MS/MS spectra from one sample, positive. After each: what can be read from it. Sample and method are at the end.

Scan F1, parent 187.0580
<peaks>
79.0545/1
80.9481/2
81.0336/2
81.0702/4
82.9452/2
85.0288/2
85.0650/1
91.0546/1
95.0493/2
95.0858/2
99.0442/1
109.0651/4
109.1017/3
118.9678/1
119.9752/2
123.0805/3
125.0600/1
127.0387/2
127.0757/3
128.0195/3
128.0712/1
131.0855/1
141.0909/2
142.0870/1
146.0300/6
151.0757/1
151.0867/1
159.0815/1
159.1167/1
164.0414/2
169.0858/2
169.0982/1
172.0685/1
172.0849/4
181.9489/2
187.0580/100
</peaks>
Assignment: Best ion formula, uncertain: C6H12NaO5+. Elutes at 0.8 min.

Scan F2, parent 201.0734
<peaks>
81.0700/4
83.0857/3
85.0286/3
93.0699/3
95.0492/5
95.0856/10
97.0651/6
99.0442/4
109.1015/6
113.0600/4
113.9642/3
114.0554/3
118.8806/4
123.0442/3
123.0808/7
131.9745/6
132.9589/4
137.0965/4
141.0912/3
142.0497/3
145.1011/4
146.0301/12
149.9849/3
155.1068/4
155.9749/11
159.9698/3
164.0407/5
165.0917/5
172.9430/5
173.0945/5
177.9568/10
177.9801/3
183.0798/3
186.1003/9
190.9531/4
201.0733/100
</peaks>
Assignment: Best ion formula, uncertain: C7H14NaO5+. Elutes at 0.8 min.

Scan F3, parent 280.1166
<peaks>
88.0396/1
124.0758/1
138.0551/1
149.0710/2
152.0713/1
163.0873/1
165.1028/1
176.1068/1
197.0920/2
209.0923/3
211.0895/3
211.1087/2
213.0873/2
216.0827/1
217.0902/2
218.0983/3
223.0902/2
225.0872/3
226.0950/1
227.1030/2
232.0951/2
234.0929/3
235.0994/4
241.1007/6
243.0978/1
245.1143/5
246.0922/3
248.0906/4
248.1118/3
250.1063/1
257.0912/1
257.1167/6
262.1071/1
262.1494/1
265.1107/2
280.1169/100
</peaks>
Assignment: Mass differences fit H2O to 262.1071, CH2O to 250.1063, CH4O to 248.0906. By mass alone: 152.0713 C8H10NO2+, 138.0551 C7H8NO2+, 124.0758 C7H10NO+, 88.0396 C3H6NO2+. Elutes at 0.8 min.

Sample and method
Source given for the study: environmental samples
Mass spectrometer: Q Exactive
Sample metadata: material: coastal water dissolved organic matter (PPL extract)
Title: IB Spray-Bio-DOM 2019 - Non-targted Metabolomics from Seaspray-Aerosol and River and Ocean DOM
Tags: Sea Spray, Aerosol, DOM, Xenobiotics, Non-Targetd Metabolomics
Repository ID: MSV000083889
